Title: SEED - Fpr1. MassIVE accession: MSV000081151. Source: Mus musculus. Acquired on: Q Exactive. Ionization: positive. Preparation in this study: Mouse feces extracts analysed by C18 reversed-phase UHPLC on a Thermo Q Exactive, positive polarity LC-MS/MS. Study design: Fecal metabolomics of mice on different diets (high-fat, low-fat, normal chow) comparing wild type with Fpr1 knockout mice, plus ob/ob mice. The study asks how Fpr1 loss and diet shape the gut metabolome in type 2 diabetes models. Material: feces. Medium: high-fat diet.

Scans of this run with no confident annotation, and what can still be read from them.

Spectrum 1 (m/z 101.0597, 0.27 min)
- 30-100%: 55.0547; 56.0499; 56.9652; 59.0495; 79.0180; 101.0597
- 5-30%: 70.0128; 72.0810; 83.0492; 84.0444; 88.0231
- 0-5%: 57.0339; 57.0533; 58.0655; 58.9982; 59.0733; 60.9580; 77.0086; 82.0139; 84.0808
Likely formula C5H8O2 ([M+H]+, ion C5H9O2+).

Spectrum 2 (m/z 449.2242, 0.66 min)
- 30-100%: 74.0603 [C3H8NO+]; 86.0965 [C5H12N+]; 201.1237 [C9H17N2O3+]; 221.1135 [C8H17N2O5+]
- 5-30%: 70.0655 [C4H8N+]; 84.0812 [C5H10N+]; 120.0657 [C4H10NO3+]; 138.0540; 159.0756 [C6H11N2O3+]; 159.9863; 173.1283 [C8H17N2O2+]; 185.0916 [C8H13N2O3+]; 189.0874 [C7H13N2O4+]; 203.1026 [C8H15N2O4+]; 217.0811 [C8H13N2O5+]; 229.1185 [C10H17N2O4+]; 309.0323; 330.1673
- 0-5%: 140.1468
Likely formula C18H32N4O9 ([M+H]+, ion C18H33N4O9+). A better scan would help confirm this.

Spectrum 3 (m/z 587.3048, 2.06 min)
- 30-100%: 70.0654 [C4H8N+]; 215.1392 [C10H19N2O3+]
- 5-30%: 72.0812 [C4H10N+]; 215.1039 [C10H11N6+]
- 0-5%: 187.1074; 496.9982; 552.7297
Best ion formula, uncertain: C25H43N6O10+. This ion alone may not settle the call.

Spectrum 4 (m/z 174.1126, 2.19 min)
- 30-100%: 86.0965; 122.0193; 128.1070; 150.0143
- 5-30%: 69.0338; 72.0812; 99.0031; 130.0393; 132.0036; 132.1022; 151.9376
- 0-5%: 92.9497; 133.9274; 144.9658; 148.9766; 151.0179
Likely formula C8H15NO3 ([M+H]+, ion C8H16NO3+). Much of the strong signal is not assigned to this ion.

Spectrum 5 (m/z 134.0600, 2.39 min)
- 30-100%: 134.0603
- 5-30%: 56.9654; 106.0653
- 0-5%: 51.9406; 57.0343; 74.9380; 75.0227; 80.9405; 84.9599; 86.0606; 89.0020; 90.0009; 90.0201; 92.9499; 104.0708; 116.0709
Likely formula C8H7NO ([M+H]+, ion C8H8NO+).

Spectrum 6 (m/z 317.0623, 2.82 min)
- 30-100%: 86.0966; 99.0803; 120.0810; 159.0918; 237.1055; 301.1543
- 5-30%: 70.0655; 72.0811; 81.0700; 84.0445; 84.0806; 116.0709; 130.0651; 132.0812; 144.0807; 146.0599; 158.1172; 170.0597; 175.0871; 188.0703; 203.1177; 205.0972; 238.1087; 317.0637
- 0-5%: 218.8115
Losses from the precursor: SO3 to 237.1055. Tentative formulas, best first: C12H17N2O4S2+, score 0.56. Top candidate: [M+H]+ of C12H16N2O4S2. If C12H17N2O4S2+: fragments: 237.1055 C12H17N2OS+, 205.0972 C11H13N2O2+, 203.1177 C12H15N2O+, 188.0703 C11H10NO2+, 175.0871 C10H11N2O+, 170.0597 C11H8NO+, 159.0918 C10H11N2+, 146.0599 C9H8NO+, 144.0807 C10H10N+, 132.0812 C9H10N+, 130.0651 C9H8N+, 120.0810 C8H10N+, 116.0709 C5H10NO2+, 99.0803 C6H11O+, 86.0966 C5H12N+, 84.0806 C5H10N+, 84.0445 C4H6NO+, 81.0700 C6H9+, 72.0811 C4H10N+, 70.0655 C4H8N+. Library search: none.

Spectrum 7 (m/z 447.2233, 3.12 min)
- 30-100%: 86.0965 [C5H12N+]; 188.0704 [C11H10NO2+]; 205.0971 [C11H13N2O2+]; 215.1394 [C10H19N2O3+]
- 5-30%: 70.0655 [C4H8N+]; 85.1212; 102.0546 [C4H8NO2+]; 110.0719 [C5H8N3+]; 120.0807 [C8H10N+]; 130.0653 [C9H8N+]; 132.0812 [C9H10N+]; 132.1019 [C6H14NO2+]; 136.0757 [C8H10NO+]; 140.0672; 146.0604 [C9H8NO+]; 159.0917 [C10H11N2+]; 197.1284 [C10H17N2O2+]; 243.1336 [C11H19N2O4+]; 331.2263
- 0-5%: 85.9850
Tentatively CCC(C)C(NC(=O)C(N)CCC(=O)O)C(=O)NC(Cc1c[nH]c2ccccc12)C(=O)O or a related isomer (C22H30N4O6, [M+H]+). Likely class: Polypeptides.

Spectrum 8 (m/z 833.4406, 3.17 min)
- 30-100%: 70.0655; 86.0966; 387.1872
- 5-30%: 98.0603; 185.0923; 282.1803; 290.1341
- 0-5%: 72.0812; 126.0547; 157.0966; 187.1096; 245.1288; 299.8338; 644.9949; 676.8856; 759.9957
Fragments with one fitting formula: 98.0603 C5H8NO+, 86.0966 C5H12N+, 70.0655 C4H8N+. Possible markers: 86.0966 (leucine or isoleucine immonium), 70.0655 (proline immonium). No formula scored well. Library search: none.

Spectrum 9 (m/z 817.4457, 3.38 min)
- 30-100%: 70.0654 [C4H8N+]; 86.0965 [C5H12N+]; 212.1028 [C9H14N3O3+]; 229.1547 [C11H21N2O3+]; 295.1397; 408.2224 [C18H34NO9+]
- 5-30%: 74.0603 [C3H8NO+]; 136.0759 [C8H10NO+]; 181.0956; 187.1451 [C9H19N2O2+]; 195.0765 [C9H11N2O3+]; 233.1275; 233.2168; 234.0863; 254.1133 [C11H16N3O4+]; 277.1290; 278.1137 [C13H16N3O4+]; 299.0869 [C12H15N2O7+]; 313.1510; 352.2954 [C20H38N3O2+]; 390.2134; 392.2204 [C21H26N7O+]; 572.2697
Best ion formula, uncertain: C39H61N8O11+.

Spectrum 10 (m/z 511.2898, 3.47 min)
- 30-100%: 110.0714 [C5H8N3+]; 136.0759 [C8H10NO+]; 237.1236 [C12H17N2O3+]
- 5-30%: 70.0656 [C4H8N+]; 74.0603 [C3H8NO+]; 84.0444 [C4H6NO+]; 101.0712 [C4H9N2O+]; 120.0810 [C8H10N+]; 126.0219; 166.0611 [C7H8N3O2+]; 174.0911 [C11H12NO+]; 192.1022 [C11H14NO2+]; 193.0973 [C10H13N2O2+]; 208.0636; 235.1195 [C11H15N4O2+]; 238.1272; 265.1199 [C16H18NaO2+]; 335.2370 [C24H31O+]; 353.2511 [C16H34N4NaO3+]; 460.2476
- 0-5%: 56.0501 [C3H6N+]; 72.0811 [C4H10N+]; 86.0968; 215.1398; 236.1219; 257.1392; 285.1308; 329.2618
Likely formula C26H40N4O5 ([M+Na]+, ion C26H40N4NaO5+). This ion alone may not settle the call.

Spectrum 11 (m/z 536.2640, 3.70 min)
- 30-100%: 148.0038; 411.2518 [C24H36NaO4+]; 536.2698 [C26H43NNaO7S+ precursor]
- 5-30%: 86.0965 [C5H12N+]; 104.0504 [C7H6N+]; 126.0223 [C2H8NO3S+]; 128.0183 [CH6NO6+]; 157.0049; 375.2330 [C21H36NaO2S+]; 393.2417
Likely CC(CCC(=O)NCCS(=O)(=O)O)C1CCC2C3C(O)CC4CC(=O)CCC4(C)C3CC(O)C12C or a close isomer (C26H43NO7S, [M+Na]+).
Possible structures for C26H43NO7S [M+Na]+ (probability): CC(CCC(=O)NCCS(=O)(=O)O)C1CCC2C3C(O)CC4CC(=O)CCC4(C)C3CC(O)C12C, p=29%; other, p=71%

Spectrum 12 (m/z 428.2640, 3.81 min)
- 30-100%: 85.0285 [C4H5O2+]; 149.1326 [C11H17+]; 384.2747 [C21H38NO5+]
- 5-30%: 57.0340 [C3H5O+]; 60.0812 [C3H10N+]; 81.0701 [C6H9+]; 93.0700 [C7H9+]; 95.0856 [C7H11+]; 107.0855 [C8H11+]; 109.1013 [C8H13+]; 111.0805 [C7H11O+]; 121.1012 [C9H13+]; 144.1020 [C7H14NO2+]; 147.1169 [C11H15+]; 163.1484 [C12H19+]; 177.1640 [C13H21+]; 187.1480 [C14H19+]; 205.1589 [C14H21O+]; 223.1695 [C14H23O2+]; 325.2026; 385.2778
- 0-5%: 85.0650; 123.1170 [C9H15+]; 125.0960; 133.1010 [C10H13+]; 151.1115 [C10H15O+]; 167.1427; 307.1898
Best ion formula, uncertain: C22H38NO7+. This ion alone may not settle the call.

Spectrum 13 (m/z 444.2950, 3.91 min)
- 30-100%: 165.0912 [C10H13O2+]; 444.2971 [C23H42NO7+ precursor]
- 5-30%: 85.0285 [C4H5O2+]; 121.1011 [C9H13+]; 126.0219; 149.0966 [C10H13O+]; 166.0943; 203.1059 [C13H15O2+]; 283.1681; 301.1801; 426.1938
- 0-5%: 60.0813 [C3H10N+]; 81.0700; 93.0699 [C7H9+]; 99.0805 [C6H11O+]; 103.0938; 119.0856; 125.0964; 132.1027; 144.1017; 155.9895; 205.1218 [C13H17O2+]; 208.0638; 253.1075; 265.1814; 302.1790; 426.2820; 427.1987
Best ion formula, uncertain: C23H42NO7+. The call may need more than this one scan.

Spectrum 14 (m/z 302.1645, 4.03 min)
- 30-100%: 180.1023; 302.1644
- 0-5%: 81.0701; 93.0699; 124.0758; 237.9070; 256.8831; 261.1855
Fragments with one fitting formula: 124.0758 C7H10NO+, 93.0699 C7H9+, 81.0701 C6H9+. No formula scored well. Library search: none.

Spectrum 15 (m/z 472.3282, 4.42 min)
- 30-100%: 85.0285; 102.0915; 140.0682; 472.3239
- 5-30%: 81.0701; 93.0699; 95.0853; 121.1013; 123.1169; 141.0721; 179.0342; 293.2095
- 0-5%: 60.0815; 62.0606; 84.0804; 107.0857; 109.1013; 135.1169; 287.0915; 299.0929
Fragments with one fitting formula: 123.1169 C9H15+, 121.1013 C9H13+, 102.0915 C5H12NO+, 95.0853 C7H11+, 93.0699 C7H9+, 85.0285 C4H5O2+, 81.0701 C6H9+. Possible markers: 85.0285 (the acylcarnitine marker). No formula scored well. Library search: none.

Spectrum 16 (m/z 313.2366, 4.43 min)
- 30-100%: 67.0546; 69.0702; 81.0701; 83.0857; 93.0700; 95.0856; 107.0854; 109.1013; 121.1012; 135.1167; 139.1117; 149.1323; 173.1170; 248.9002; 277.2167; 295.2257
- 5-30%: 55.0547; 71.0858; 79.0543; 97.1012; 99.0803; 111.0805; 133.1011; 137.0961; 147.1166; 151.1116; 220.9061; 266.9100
Losses from the precursor: H2O to 295.2257, 2 H2O to 277.2167. Fragments with one fitting formula: 151.1116 C10H15O+, 149.1323 C11H17+, 139.1117 C9H15O+, 137.0961 C9H13O+, 135.1167 C10H15+, 121.1012 C9H13+, 111.0805 C7H11O+, 109.1013 C8H13+, 107.0854 C8H11+, 99.0803 C6H11O+, 97.1012 C7H13+, 95.0856 C7H11+, 93.0700 C7H9+, 83.0857 C6H11+, 81.0701 C6H9+, 79.0543 C6H7+, 71.0858 C5H11+, 69.0702 C5H9+, 67.0546 C5H7+, 55.0547 C4H7+. No formula scored well. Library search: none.

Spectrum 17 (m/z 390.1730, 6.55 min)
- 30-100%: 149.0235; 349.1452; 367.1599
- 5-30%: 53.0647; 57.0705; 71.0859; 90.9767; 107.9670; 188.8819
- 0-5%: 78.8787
Fragments with one fitting formula: 71.0859 C5H11+, 57.0705 C4H9+. No formula scored well. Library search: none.

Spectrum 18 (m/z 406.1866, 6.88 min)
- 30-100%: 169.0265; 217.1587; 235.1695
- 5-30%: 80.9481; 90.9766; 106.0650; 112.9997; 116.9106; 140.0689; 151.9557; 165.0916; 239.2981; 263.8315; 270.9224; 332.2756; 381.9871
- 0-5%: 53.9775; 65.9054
Fragments with one fitting formula: 165.0916 C10H13O2+, 106.0650 C7H8N+. No formula scored well. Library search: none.

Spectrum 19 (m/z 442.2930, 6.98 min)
- 30-100%: 169.0262 [C4H10O5P+]; 313.2726 [C19H37O3+]
- 5-30%: 90.9767; 112.9997 [CH6O4P+]; 314.2760; 407.2549 [C20H40O6P+]
- 0-5%: 57.0704 [C4H9+]; 71.0860; 85.1013; 95.0856; 109.1016; 220.9337; 232.9285; 288.9212; 397.0039; 419.6752
Tentatively CCCCCCCCCCCCCCCC(=O)OCC(O)COP(=O)(O)OC or a related isomer (C20H41O7P, [M+NH4]+).
Possible structures for C20H41O7P [M+NH4]+ (probability): CCCCCCCCCCCCCCCC(=O)OCC(O)COP(=O)(O)OC, p=53%; CCCCCCCCCCCCCCCC(=O)OC(CO)COP(=O)(O)OC (in silico), p=3%; other, p=44%

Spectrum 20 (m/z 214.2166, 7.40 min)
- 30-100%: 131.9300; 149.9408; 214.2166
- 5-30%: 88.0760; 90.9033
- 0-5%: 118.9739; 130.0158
Reads as inorganic or metal-containing ion.

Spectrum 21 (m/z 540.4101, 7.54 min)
- 30-100%: 57.0704 [C4H9+]; 64.9776; 71.0858 [C5H11+]; 73.0287 [C3H5O2+]; 89.0598 [C4H9O2+]
- 5-30%: 59.0494 [C3H7O+]; 85.1010 [C6H13+]; 90.9765; 130.0823; 133.0862 [C6H13O3+]; 169.1669; 177.1121 [C8H17O4+]; 179.8871; 200.9521; 402.4689; 441.8787; 495.3866; 501.0174
Best ion formula, uncertain: C27H58NO9+.
